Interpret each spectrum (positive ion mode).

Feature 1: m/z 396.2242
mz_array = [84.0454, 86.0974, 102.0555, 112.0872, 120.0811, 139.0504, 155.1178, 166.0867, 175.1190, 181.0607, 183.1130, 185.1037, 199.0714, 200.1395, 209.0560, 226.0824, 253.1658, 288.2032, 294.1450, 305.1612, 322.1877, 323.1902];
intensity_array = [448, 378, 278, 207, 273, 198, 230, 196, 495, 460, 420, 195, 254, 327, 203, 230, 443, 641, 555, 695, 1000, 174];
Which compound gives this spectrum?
Mass differences fit C3H9NO2 to 305.1612. By mass alone: 166.0867 C9H12NO2+, 155.1178 C8H15N2O+, 139.0504 C6H7N2O2+, 120.0811 C8H10N+, 112.0872 C5H10N3+, 102.0555 C4H8NO2+. Commonly read as 120.0811 (phenylalanine immonium), though other structures fit. Candidate ion formulas, none certain: C18H30N5O5+ (score 0.21, explains 90%). Eluted at 242 s.

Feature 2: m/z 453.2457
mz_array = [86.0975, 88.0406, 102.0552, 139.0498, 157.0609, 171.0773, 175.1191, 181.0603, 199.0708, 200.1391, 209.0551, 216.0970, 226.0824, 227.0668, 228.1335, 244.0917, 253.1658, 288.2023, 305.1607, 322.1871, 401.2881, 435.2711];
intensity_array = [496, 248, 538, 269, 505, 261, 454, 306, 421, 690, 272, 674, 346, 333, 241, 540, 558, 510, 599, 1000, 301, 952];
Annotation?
By mass alone: 157.0609 C6H9N2O3+, 139.0498 C6H7N2O2+, 102.0552 C4H8NO2+. Eluted at 243 s.

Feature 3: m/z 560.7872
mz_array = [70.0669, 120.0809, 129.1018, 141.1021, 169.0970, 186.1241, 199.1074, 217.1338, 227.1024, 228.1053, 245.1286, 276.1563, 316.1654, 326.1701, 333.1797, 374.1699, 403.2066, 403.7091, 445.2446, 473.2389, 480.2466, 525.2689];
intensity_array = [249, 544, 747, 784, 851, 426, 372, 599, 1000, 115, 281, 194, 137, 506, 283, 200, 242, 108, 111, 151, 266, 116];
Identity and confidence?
By mass alone: 141.1021 C7H13N2O+, 120.0809 C8H10N+. Commonly read as 120.0809 (phenylalanine immonium), though other structures fit. Eluted at 245 s.

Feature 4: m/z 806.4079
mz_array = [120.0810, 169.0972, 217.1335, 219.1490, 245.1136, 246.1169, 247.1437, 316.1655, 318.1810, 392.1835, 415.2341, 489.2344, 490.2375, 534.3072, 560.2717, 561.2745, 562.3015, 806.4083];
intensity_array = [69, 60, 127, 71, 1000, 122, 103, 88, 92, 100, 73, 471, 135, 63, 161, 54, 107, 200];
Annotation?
[M+H]+ of C41H55N7O10; a weak lead is CC(NC(=O)C(NC(=O)C(N)Cc1ccccc1)C(C)C)C(=O)N1CCCC1C(=O)NC(Cc1ccccc1)C(=O)N1CCCC1C(=O)NC(CCC(=O)O)C(=O)O or something close to it. (p = 0.60). Eluted at 251 s.
Chance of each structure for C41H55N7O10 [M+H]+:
CC(NC(=O)C(NC(=O)C(N)Cc1ccccc1)C(C)C)C(=O)N1CCCC1C(=O)NC(Cc1ccccc1)C(=O)N1CCCC1C(=O)NC(CCC(=O)O)C(=O)O, p=60%
not listed, p=40%
Peak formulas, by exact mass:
m/z 806.4083 C41H56N7O10+ (precursor)
m/z 560.2717 C27H38N5O8+
m/z 489.2344 C24H33N4O7+
m/z 318.1810 C17H24N3O3+
m/z 316.1655 C17H22N3O3+
m/z 247.1437 C14H19N2O2+
m/z 219.1490 C13H19N2O+
m/z 217.1335 C13H17N2O+
m/z 169.0972 C8H13N2O2+
m/z 120.0810 C8H10N+

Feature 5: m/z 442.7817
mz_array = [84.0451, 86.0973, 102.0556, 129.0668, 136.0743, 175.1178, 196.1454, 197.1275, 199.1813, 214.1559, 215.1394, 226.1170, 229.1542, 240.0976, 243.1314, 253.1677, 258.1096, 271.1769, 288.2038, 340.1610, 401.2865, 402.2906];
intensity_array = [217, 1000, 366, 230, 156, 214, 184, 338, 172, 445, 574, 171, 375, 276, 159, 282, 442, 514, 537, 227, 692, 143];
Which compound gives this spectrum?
By mass alone: 102.0556 C4H8NO2+, 84.0451 C4H6NO+. Commonly read as 84.0451 (glutamate or glutamine fragment), though other structures fit. Eluted at 253 s.

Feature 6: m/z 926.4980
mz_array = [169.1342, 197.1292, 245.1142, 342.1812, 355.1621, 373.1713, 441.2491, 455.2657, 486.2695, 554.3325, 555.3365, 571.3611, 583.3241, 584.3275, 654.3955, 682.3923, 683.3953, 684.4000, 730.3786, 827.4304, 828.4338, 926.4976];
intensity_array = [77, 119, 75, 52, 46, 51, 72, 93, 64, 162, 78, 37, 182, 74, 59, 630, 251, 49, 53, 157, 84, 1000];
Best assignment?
[M+H]+ of C45H67N9O12; a weak lead is CCC(C)C(NC(=O)C(Cc1ccccc1)NC(=O)C1CCCN1C(=O)C1CCCN1C(=O)C(N)C(C)C)C(=O)NC(CCC(N)=O)C(=O)N1CCCC1C(=O)NC(CCC(=O)O)C(=O)O or something close to it. (p = 0.50). Eluted at 250 s.
Peak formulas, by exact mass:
m/z 926.4976 C45H68N9O12+ (precursor)
m/z 827.4304 C40H59N8O11+
m/z 342.1812 C19H24N3O3+
m/z 197.1292 C10H17N2O2+
m/z 169.1342 C9H17N2O+

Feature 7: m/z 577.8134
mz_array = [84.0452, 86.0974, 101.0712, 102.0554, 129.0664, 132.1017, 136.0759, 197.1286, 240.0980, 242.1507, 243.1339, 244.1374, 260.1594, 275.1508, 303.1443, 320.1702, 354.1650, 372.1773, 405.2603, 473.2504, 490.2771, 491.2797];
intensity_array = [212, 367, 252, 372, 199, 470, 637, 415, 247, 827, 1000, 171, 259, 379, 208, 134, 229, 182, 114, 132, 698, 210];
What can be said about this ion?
By mass alone: 136.0759 C8H10NO+, 129.0664 C5H9N2O2+, 102.0554 C4H8NO2+, 101.0712 C4H9N2O+. Commonly read as 136.0759 (tyrosine immonium), though other structures fit. Eluted at 250 s.

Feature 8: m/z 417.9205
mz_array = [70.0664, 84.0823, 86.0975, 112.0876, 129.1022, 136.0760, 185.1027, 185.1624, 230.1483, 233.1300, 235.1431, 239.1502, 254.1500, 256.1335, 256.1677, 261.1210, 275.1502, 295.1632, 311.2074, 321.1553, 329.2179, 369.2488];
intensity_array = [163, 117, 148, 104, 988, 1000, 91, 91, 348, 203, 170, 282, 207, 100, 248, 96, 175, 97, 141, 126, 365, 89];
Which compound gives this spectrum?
By mass alone: 136.0760 C8H10NO+, 129.1022 C6H13N2O+. Commonly read as 136.0760 (tyrosine immonium), though other structures fit. Eluted at 242 s.

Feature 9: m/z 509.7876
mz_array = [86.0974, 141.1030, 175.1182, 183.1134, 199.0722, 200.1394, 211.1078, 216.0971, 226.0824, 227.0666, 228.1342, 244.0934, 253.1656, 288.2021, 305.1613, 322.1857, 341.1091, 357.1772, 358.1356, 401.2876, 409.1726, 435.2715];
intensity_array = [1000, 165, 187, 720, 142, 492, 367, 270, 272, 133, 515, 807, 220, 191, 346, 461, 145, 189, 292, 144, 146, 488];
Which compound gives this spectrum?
By mass alone: 141.1030 C7H13N2O+. Eluted at 253 s.

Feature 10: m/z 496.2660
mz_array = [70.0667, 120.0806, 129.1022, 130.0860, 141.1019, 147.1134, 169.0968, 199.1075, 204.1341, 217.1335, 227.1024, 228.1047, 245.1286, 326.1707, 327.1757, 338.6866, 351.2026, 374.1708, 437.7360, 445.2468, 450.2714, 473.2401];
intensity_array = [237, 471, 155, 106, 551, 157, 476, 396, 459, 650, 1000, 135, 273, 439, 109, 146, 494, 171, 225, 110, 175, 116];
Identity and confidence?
By mass alone: 147.1134 C6H15N2O2+, 129.1022 C6H13N2O+, 120.0806 C8H10N+. Commonly read as 120.0806 (phenylalanine immonium), though other structures fit. Candidate ion formulas, none certain: C24H38N3O8+ (score 0.33, explains 75%). Eluted at 243 s.

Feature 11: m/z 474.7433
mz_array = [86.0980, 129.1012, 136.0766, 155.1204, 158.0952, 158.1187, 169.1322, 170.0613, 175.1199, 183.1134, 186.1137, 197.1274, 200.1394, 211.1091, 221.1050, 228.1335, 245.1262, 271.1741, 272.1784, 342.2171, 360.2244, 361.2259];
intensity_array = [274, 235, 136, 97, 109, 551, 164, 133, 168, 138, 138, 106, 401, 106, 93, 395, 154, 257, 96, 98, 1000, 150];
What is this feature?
No annotation. Eluted at 250 s.

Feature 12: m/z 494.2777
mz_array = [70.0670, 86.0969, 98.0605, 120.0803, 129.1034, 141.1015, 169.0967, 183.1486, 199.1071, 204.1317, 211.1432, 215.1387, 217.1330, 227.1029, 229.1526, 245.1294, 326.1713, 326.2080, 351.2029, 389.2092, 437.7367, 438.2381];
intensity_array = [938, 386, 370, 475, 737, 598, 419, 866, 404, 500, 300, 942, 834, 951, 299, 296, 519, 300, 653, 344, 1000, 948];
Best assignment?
By mass alone: 120.0803 C8H10N+, 98.0605 C5H8NO+, 86.0969 C5H12N+. Commonly read as 120.0803 (phenylalanine immonium), 86.0969 (leucine or isoleucine immonium), though other structures fit. Eluted at 246 s.

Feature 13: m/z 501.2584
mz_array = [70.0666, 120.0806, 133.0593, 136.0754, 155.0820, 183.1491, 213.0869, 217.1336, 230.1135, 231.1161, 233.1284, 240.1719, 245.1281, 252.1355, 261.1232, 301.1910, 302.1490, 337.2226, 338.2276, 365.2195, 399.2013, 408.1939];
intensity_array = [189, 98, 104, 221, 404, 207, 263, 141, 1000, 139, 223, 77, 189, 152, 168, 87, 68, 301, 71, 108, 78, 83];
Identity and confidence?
By mass alone: 155.0820 C7H11N2O2+, 120.0806 C8H10N+. Eluted at 252 s.

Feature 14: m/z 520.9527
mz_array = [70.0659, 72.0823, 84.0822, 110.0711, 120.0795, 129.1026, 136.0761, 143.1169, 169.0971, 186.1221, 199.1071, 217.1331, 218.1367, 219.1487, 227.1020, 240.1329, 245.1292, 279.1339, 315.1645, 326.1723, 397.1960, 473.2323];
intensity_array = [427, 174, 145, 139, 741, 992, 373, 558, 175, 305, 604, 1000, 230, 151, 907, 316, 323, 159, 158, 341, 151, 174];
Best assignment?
By mass alone: 169.0971 C8H13N2O2+, 136.0761 C8H10NO+, 129.1026 C6H13N2O+, 110.0711 C5H8N3+, 70.0659 C4H8N+. Commonly read as 136.0761 (tyrosine immonium), 70.0659 (proline immonium), though other structures fit. Eluted at 241 s.

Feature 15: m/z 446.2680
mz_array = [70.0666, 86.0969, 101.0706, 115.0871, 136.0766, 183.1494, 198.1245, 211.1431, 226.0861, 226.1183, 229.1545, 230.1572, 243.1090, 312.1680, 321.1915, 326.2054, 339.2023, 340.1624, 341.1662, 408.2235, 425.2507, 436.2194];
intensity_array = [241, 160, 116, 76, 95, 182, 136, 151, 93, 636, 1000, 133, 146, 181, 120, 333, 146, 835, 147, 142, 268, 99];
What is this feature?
By mass alone: 115.0871 C5H11N2O+, 101.0706 C4H9N2O+, 86.0969 C5H12N+. Commonly read as 86.0969 (leucine or isoleucine immonium), though other structures fit. Eluted at 250 s.

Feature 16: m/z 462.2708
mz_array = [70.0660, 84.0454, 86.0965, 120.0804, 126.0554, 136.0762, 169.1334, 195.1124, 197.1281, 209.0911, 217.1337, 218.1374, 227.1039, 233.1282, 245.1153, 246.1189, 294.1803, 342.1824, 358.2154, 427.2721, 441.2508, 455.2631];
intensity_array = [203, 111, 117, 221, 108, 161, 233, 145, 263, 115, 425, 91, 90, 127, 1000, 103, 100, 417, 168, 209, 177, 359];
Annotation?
By mass alone: 136.0762 C8H10NO+, 126.0554 C6H8NO2+, 120.0804 C8H10N+, 86.0965 C5H12N+. Commonly read as 136.0762 (tyrosine immonium), 120.0804 (phenylalanine immonium), though other structures fit. Eluted at 247 s.

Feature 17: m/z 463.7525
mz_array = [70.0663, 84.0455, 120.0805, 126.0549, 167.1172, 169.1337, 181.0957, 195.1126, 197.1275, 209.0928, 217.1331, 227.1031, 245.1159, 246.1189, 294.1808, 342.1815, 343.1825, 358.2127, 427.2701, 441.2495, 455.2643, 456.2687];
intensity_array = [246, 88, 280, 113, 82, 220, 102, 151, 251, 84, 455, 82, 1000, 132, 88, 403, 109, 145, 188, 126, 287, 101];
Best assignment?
By mass alone: 169.1337 C9H17N2O+, 126.0549 C6H8NO2+, 120.0805 C8H10N+. Commonly read as 120.0805 (phenylalanine immonium), though other structures fit. Eluted at 249 s.

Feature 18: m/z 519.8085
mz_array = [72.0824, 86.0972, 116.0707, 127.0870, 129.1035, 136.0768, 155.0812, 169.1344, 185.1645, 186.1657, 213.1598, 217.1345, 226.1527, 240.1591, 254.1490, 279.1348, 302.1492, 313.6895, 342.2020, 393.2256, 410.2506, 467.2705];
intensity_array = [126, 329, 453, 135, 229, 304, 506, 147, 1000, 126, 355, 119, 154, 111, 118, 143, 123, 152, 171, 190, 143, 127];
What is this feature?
By mass alone: 169.1344 C9H17N2O+, 127.0870 C6H11N2O+, 116.0707 C5H10NO2+, 86.0972 C5H12N+. Commonly read as 86.0972 (leucine or isoleucine immonium), though other structures fit. Eluted at 245 s.

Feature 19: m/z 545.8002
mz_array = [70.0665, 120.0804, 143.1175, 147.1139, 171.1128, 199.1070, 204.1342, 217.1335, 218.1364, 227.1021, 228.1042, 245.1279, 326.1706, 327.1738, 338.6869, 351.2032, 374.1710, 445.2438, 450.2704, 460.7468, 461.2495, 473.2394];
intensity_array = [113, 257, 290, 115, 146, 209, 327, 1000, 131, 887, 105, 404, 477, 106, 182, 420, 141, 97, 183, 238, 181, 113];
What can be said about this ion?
By mass alone: 171.1128 C8H15N2O2+, 120.0804 C8H10N+. Commonly read as 120.0804 (phenylalanine immonium), though other structures fit. Eluted at 252 s.

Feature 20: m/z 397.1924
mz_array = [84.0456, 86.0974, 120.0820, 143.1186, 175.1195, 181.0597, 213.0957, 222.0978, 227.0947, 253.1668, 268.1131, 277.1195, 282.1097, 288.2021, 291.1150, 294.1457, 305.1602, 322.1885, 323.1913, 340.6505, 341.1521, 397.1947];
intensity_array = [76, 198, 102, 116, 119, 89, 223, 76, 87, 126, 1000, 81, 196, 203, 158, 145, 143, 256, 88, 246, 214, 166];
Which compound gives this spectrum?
By mass alone: 143.1186 C7H15N2O+. Eluted at 240 s.

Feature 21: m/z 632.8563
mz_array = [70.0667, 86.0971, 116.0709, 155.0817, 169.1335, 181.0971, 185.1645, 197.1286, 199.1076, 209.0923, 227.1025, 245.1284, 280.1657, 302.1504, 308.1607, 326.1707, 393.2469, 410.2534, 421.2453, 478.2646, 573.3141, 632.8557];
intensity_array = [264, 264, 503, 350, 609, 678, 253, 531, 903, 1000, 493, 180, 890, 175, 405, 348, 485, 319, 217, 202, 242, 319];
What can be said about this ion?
By mass alone: 169.1335 C9H17N2O+, 155.0817 C7H11N2O2+, 116.0709 C5H10NO2+, 86.0971 C5H12N+. Commonly read as 86.0971 (leucine or isoleucine immonium), though other structures fit. Eluted at 254 s.

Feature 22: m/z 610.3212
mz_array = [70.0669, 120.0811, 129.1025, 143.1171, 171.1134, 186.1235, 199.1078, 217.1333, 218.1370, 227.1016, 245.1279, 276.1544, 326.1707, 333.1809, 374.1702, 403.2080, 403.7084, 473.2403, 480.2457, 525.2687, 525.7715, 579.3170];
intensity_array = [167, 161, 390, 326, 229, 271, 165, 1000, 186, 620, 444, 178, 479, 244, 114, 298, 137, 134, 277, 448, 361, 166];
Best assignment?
By mass alone: 129.1025 C6H13N2O+, 120.0811 C8H10N+. Commonly read as 120.0811 (phenylalanine immonium), though other structures fit. Eluted at 254 s.

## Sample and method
Source given for the study: food fermentation metagenome
Mass spectrometer: maXis
Preparation in this study: Standard ethanol extraction of foods; C18 reversed-phase UHPLC on Bruker maXis Impact QTOF, positive polarity data-dependent MS/MS.
Extract: ethanol
Method: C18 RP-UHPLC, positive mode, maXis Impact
Material: havarti cheese
Food item: havarti cheese
Dataset: GFOP - Food - Plate6 chocolate tea egg
Repository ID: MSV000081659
